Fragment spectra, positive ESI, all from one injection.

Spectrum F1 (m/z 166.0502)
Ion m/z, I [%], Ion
84.9599, 16, 
95.0492, 5, C6H7O+
102.9703, 2, 
110.0601, 5, C6H8NO+
120.9808, 1, 
122.0601, 3, C7H8NO+
123.0441, 3, C7H7O2+
125.9865, 1, 
138.0550, 3, C7H8NO2+
141.0549, 1, 
143.9967, 1, 
151.0266, 3, C7H5NO3+•
166.0500, 100, C8H8NO3+ precursor
What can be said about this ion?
Ion formula C8H8NO3+; adduct and structure open. Possibly formed in the source. RT = 2.7 min

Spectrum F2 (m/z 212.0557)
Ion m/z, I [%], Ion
79.0549, 4, C6H7+
81.0709, 12, C6H9+
83.0500, 2, 
83.0860, 3, 
84.9607, 8, 
88.0758, 15, 
88.9527, 12, 
91.0552, 7, C7H7+
93.0700, 8, C7H9+
95.0493, 25, C6H7O+
95.0859, 9, 
97.0656, 2, 
107.0857, 9, 
109.1012, 13, 
110.0601, 40, C6H8NO+
111.0813, 2, 
119.0868, 2, 
121.1029, 7, 
122.0616, 12, 
123.0443, 13, C7H7O2+
133.1020, 4, 
135.1170, 13, 
138.0552, 18, C7H8NO2+
141.0558, 3, 
145.0441, 3, 
147.9916, 5, 
149.0494, 5, 
149.1344, 5, 
149.9416, 3, 
151.0286, 7, 
159.1187, 3, 
166.0501, 100, C8H8NO3+
167.0557, 8, 
186.0938, 2, 
194.0450, 77, C9H8NO4+
195.0515, 12, 
What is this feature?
[M+H]+ of C9H9NO5; best candidate, uncertain: DIMBOA, COc1ccc2c(c1)OC(O)C(=O)N2O. Likely class: Benzoxazines. RT = 2.7 min.
Chance of each structure for C9H9NO5 [M+H]+: DIMBOA, COc1ccc2c(c1)OC(O)C(=O)N2O: 67% | N-hydroxy-N-(2-hydroxy-4-methoxyphenyl)-2-oxoacetamide, COc1ccc(N(O)C(=O)C=O)c(O)c1: 5% | 4-hydroxy-7-methoxy-4-oxido-1,4-benzoxazin-4-ium-2-ol, COc1ccc2c(c1)OC(O)=C[N+]2([O-])O: 4% | none of these: 24%

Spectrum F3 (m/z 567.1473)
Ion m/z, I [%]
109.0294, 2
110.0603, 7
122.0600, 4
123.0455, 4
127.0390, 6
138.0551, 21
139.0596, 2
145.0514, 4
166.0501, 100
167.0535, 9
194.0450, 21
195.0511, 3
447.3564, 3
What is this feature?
Low-mass fragments fit 138.0551 C7H8NO2+, 110.0603 C6H8NO+. RT = 2.8 min

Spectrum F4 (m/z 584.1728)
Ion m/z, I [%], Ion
110.0603, 6, C6H8NO+
122.0616, 3, 
127.0392, 8, C6H7O3+
138.0552, 19, C7H8NO2+
145.0500, 5, C6H9O4+
166.0501, 100, C8H8NO3+
167.0536, 10, 
194.0449, 29, C9H8NO4+
195.0486, 4, 
447.3556, 4, 
What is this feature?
Best ion formula, uncertain: C24H30N3O14+. RT = 2.8 min

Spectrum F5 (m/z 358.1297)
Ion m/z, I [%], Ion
117.0338, 4, 
145.0286, 30, C9H5O2+
146.0321, 4, 
177.0549, 100, C10H9O3+
178.0583, 14, 
Which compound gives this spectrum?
Best ion formula, uncertain: C19H20NO6+. RT = 2.8 min

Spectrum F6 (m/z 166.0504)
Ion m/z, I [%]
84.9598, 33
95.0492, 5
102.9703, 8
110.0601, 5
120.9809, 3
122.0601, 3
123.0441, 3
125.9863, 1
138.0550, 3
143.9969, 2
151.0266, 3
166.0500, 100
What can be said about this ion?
Probably not a sample metabolite as such: calcium adduct ion, CaC2H12N3O3+. RT = 2.8 min

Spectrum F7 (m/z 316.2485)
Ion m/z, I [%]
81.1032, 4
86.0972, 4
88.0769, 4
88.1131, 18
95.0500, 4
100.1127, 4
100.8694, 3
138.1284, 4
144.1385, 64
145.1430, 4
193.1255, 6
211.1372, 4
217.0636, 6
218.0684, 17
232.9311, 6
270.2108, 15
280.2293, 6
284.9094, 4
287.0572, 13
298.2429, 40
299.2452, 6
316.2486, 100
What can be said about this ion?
Ion formula C17H34NO4+; adduct and structure open. A better scan would help confirm this. RT = 2.9 min

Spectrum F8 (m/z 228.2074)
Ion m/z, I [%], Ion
79.0548, 2, 
81.0337, 16, C5H5O+
81.0706, 5, C6H9+
83.0864, 7, C6H11+
85.0292, 4, 
91.0550, 2, 
93.0705, 4, 
95.0493, 8, C6H7O+
111.0819, 6, 
119.0866, 3, 
133.1023, 2, 
147.1183, 4, 
156.1386, 100, C9H18NO+
157.1031, 5, 
157.1421, 11, 
175.1142, 7, 
183.1494, 85, C10H19N2O+
184.1528, 13, 
193.1226, 16, 
211.1333, 9, 
What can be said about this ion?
Best ion formula, uncertain: C12H26N3O+. A better scan would help confirm this. RT = 2.9 min

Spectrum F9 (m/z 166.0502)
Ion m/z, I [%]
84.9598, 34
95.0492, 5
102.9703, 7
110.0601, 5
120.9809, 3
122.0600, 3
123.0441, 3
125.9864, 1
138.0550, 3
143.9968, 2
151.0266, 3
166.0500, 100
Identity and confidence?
Probably not a sample metabolite as such: calcium adduct ion, CaC2H12N3O3+. RT = 2.9 min

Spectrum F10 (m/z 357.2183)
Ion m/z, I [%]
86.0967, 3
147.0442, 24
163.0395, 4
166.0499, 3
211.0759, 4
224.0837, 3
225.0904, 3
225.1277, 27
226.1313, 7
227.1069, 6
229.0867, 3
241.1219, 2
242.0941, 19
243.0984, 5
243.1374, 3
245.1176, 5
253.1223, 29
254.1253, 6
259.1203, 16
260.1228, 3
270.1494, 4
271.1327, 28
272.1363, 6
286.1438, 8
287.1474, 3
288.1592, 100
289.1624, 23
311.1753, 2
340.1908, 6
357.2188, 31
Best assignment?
Ranked ion formulas (unconfirmed): C21H29N2O3+ (score 0.81, explains 83%). The first would be C21H28N2O3 as [M+H]+. Under C21H29N2O3+: assigned ions: 340.1908 C21H26NO3+, 288.1592 C17H22NO3+, 286.1438 C17H20NO3+, 271.1327 C17H19O3+, 253.1223 C17H17O2+, 245.1176 C15H17O3+, 227.1069 C15H15O2+, 225.1277 C16H17O+, 147.0442 C9H7O2+. RT = 2.9 min

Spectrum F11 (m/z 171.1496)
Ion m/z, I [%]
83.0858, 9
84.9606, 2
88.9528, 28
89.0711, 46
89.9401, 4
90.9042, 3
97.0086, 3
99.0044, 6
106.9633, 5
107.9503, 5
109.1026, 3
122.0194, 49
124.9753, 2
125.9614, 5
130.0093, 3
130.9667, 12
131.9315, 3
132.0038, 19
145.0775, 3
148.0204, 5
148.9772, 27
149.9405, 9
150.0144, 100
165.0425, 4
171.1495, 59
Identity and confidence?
Best ion formula, uncertain: C9H19N2O+. The call may need more than this one scan. Much of the strong signal is not assigned to this ion. RT = 3.0 min

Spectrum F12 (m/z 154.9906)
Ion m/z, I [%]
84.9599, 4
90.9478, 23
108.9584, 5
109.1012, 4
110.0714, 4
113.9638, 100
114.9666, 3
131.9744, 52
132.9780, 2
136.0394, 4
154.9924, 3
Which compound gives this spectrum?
Reads as inorganic or metal-containing ion. RT = 3.0 min

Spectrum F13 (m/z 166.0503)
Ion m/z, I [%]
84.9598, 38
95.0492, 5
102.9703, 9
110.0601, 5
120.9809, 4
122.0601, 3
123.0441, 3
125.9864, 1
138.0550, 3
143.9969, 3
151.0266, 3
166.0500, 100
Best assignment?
Probably not a sample metabolite as such: calcium adduct ion, CaC2H12N3O3+. RT = 3.0 min

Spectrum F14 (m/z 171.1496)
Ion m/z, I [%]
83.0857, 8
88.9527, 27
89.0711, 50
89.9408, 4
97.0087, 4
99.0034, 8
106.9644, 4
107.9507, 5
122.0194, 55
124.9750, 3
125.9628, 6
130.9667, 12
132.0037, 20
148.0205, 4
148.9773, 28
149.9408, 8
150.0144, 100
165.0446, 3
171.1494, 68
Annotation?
Best ion formula, uncertain: C9H19N2O+. The call may need more than this one scan. Much of the strong signal is not assigned to this ion. RT = 3.0 min

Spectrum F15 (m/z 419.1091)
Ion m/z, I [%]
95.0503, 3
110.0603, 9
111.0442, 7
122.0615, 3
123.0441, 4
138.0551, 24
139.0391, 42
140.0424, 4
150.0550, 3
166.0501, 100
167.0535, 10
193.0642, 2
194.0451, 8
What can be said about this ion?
Low-mass fragments fit 139.0391 C7H7O3+, 138.0551 C7H8NO2+, 111.0442 C6H7O2+, 110.0603 C6H8NO+. RT = 3.1 min

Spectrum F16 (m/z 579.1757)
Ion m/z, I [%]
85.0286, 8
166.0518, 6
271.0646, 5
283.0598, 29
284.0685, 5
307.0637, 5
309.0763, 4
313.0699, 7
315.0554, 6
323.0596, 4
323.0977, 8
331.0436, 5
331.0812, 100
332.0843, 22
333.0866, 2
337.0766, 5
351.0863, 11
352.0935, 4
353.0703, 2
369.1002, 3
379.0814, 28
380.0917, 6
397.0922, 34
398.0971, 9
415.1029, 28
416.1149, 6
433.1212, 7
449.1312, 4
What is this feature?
Low-mass fragments fit 85.0286 C4H5O2+. Ranked ion formulas (unconfirmed): C25H31N4O10S+ (score 0.08, explains 100%). RT = 3.1 min

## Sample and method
Source: Zea mays
Instrument: Q-Exactive
Study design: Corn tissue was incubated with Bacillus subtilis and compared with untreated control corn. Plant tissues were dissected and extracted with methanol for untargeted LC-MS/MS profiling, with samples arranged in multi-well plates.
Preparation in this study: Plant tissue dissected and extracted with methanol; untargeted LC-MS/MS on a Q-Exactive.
Treatment: untreated control
Extract: methanol
Material: corn plant tissue
Project: Corn-Bacillus Interaction V
